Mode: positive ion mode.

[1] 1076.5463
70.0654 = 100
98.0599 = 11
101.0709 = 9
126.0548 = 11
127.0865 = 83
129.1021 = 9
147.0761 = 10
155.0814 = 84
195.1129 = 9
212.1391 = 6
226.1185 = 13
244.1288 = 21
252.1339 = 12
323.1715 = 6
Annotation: Fragments with one fitting formula: 147.0761 C5H11N2O3+, 101.0709 C4H9N2O+, 70.0654 C4H8N+. Commonly read as 70.0654 (proline immonium), though other structures fit. It comes off at 0.4 min.

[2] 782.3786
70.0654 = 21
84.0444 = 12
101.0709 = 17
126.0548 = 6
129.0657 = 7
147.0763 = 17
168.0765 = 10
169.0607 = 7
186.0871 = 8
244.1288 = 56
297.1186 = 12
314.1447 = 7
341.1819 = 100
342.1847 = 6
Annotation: Fragments with one fitting formula: 169.0607 C7H9N2O3+, 168.0765 C7H10N3O2+, 147.0763 C5H11N2O3+, 129.0657 C5H9N2O2+, 101.0709 C4H9N2O+, 84.0444 C4H6NO+, 70.0654 C4H8N+. Commonly read as 70.0654 (proline immonium), though other structures fit. It comes off at 0.4 min.

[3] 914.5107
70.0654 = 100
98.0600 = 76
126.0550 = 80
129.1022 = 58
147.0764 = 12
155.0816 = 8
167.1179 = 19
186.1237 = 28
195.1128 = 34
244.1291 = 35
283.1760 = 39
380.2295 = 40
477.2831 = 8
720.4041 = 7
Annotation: Best ion formula, uncertain: C43H68N11O11+. It comes off at 0.5 min.
Fragment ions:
244.1291: C10H18N3O4+
195.1128: C10H15N2O2+
186.1237: C8H16N3O2+
167.1179: C9H15N2O+
155.0816: C7H11N2O2+
147.0764: C5H11N2O3+
129.1022: C6H13N2O+
126.0550: C6H8NO2+
98.0600: C5H8NO+
70.0654: C4H8N+

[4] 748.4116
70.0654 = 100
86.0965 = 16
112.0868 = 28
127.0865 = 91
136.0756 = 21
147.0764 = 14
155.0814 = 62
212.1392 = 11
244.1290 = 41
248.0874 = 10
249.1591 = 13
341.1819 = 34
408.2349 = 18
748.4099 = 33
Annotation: Likely formula C33H53N11O9 ([M+H]+, ion C33H54N11O9+). It comes off at 0.6 min.
Ranked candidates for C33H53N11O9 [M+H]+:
NCC(=O)N1CCCC1C(=O)N1CCCC1C(=O)NC(CCCN=C(N)N)C(=O)N1CCCC1C(=O)N1CCCC1C(=O)NC(CCC(N)=O)C(=O)O (in silico) (17%)
none of these (83%)
Fragment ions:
748.4099: C33H54N11O9+ precursor
249.1591: C14H21N2O2+
248.0874: C8H14N3O6+
244.1290: C10H18N3O4+
212.1392: C10H18N3O2+
155.0814: C7H11N2O2+
147.0764: C5H11N2O3+
136.0756: C8H10NO+
127.0865: C6H11N2O+
112.0868: C5H10N3+
86.0965: C5H12N+
70.0654: C4H8N+

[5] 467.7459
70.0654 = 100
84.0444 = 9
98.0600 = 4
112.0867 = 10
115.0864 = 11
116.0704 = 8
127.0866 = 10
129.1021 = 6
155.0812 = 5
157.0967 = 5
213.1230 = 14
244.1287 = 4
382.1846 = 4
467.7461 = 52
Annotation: Fragments with one fitting formula: 127.0866 C6H11N2O+, 116.0704 C5H10NO2+, 115.0864 C5H11N2O+, 112.0867 C5H10N3+, 84.0444 C4H6NO+, 70.0654 C4H8N+. Commonly read as 70.0654 (proline immonium), though other structures fit. It comes off at 0.7 min.

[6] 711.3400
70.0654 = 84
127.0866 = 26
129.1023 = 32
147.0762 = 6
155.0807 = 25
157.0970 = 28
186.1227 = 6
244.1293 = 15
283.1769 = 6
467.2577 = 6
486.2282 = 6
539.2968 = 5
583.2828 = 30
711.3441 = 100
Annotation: Likely formula C32H48N8O9 ([M+Na]+, ion C32H48N8NaO9+). Likely class: Polypeptides. This ion alone may not settle the call. It comes off at 0.7 min.
Fragment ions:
711.3441: C32H48N8NaO9+ precursor
157.0970: C7H13N2O2+
155.0807: C7H11N2O2+
147.0762: C5H11N2O3+
129.1023: C6H13N2O+
127.0866: C6H11N2O+
70.0654: C4H8N+

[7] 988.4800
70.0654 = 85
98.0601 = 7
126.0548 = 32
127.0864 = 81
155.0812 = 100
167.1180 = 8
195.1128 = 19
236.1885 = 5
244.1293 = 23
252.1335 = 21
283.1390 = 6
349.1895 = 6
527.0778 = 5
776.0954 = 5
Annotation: Fragments with one fitting formula: 167.1180 C9H15N2O+, 98.0601 C5H8NO+, 70.0654 C4H8N+. Commonly read as 70.0654 (proline immonium), though other structures fit. It comes off at 0.7 min.

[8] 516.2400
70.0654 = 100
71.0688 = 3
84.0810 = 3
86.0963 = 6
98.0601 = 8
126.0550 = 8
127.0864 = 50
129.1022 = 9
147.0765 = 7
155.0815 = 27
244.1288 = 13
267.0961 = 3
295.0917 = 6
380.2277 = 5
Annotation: Fragments with one fitting formula: 155.0815 C7H11N2O2+, 147.0765 C5H11N2O3+, 129.1022 C6H13N2O+, 126.0550 C6H8NO2+, 98.0601 C5H8NO+, 86.0963 C5H12N+, 70.0654 C4H8N+. Commonly read as 70.0654 (proline immonium), though other structures fit. It comes off at 0.7 min.

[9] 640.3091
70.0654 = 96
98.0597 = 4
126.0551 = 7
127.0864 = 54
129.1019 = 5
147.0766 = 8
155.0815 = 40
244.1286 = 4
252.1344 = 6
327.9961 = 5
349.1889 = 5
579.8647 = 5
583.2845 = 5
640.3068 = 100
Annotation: Best ion formula, uncertain: C29H43N7NaO8+. This ion alone may not settle the call. It comes off at 0.7 min.
Fragment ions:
640.3068: C29H43N7NaO8+ precursor
349.1889: C20H26N2NaO2+
252.1344: C12H18N3O3+
155.0815: C7H11N2O2+
147.0766: C5H11N2O3+
129.1019: C6H13N2O+
127.0864: C6H11N2O+
126.0551: C6H8NO2+
98.0597: C5H8NO+
70.0654: C4H8N+

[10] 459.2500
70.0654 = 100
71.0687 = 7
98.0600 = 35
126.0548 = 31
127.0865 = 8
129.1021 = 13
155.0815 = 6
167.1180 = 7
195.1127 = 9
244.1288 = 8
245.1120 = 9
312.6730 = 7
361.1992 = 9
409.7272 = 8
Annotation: Fragments with one fitting formula: 167.1180 C9H15N2O+, 155.0815 C7H11N2O2+, 70.0654 C4H8N+. Commonly read as 70.0654 (proline immonium), though other structures fit. It comes off at 0.8 min.

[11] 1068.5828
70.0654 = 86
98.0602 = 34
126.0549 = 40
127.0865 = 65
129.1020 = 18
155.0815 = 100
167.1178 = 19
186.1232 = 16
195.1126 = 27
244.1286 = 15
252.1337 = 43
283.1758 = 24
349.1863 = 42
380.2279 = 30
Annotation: Fragments with one fitting formula: 155.0815 C7H11N2O2+, 127.0865 C6H11N2O+, 126.0549 C6H8NO2+, 98.0602 C5H8NO+, 70.0654 C4H8N+. Commonly read as 70.0654 (proline immonium), though other structures fit. It comes off at 0.8 min.

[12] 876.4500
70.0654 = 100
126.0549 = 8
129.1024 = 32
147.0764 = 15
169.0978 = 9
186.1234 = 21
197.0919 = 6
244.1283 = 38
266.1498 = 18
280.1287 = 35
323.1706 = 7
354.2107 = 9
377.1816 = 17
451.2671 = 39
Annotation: Fragments with one fitting formula: 147.0764 C5H11N2O3+, 129.1024 C6H13N2O+, 126.0549 C6H8NO2+, 70.0654 C4H8N+. Commonly read as 70.0654 (proline immonium), though other structures fit. It comes off at 1.0 min.

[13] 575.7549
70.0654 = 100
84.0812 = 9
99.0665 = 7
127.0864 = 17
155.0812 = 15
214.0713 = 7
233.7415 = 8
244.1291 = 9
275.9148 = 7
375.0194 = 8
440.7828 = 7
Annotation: Fragments with one fitting formula: 99.0665 C3H7N4+, 84.0812 C5H10N+, 70.0654 C4H8N+. Commonly read as 70.0654 (proline immonium), though other structures fit. It comes off at 1.0 min.

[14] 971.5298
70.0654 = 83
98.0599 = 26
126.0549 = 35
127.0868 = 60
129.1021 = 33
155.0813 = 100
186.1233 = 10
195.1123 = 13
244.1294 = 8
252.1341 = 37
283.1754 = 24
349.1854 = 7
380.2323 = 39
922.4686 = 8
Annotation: Best ion formula, uncertain: C45H71N12O12+. Likely class: Polypeptides. It comes off at 1.1 min.
Ranked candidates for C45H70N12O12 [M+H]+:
NCCCCC(NC(=O)CNC(=O)C1CCCN1C(=O)C1CCCN1C(=O)C1CCCN1C(=O)C1CCCN1C(=O)C1CCCN1C(=O)CN)C(=O)N1CCCC1C(=O)NC(CCC(N)=O)C(=O)O (in silico) (11%)
none of these (89%)
Fragment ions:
252.1341: C12H18N3O3+
195.1123: C10H15N2O2+
186.1233: C8H16N3O2+
155.0813: C7H11N2O2+
129.1021: C6H13N2O+
127.0868: C6H11N2O+
126.0549: C6H8NO2+
98.0599: C5H8NO+
70.0654: C4H8N+

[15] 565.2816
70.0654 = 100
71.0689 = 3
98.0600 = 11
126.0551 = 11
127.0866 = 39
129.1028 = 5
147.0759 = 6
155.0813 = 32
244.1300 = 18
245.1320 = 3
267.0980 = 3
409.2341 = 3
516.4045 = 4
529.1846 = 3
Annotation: Ranked ion formulas (unconfirmed): C22H41N6O11+ (score 0.12, explains 81%). Fragments with one fitting formula: 147.0759 C5H11N2O3+, 129.1028 C6H13N2O+, 127.0866 C6H11N2O+, 126.0551 C6H8NO2+, 98.0600 C5H8NO+, 70.0654 C4H8N+. Commonly read as 70.0654 (proline immonium), though other structures fit. It comes off at 1.4 min.

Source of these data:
Species: Homo sapiens
MS platform: Q Exactive
Study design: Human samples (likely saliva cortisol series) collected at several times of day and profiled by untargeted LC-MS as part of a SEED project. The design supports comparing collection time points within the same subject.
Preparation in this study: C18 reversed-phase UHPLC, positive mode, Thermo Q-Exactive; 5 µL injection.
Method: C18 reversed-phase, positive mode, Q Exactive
Time: 19:00
Study: SEED - - part 1 Jan 2018
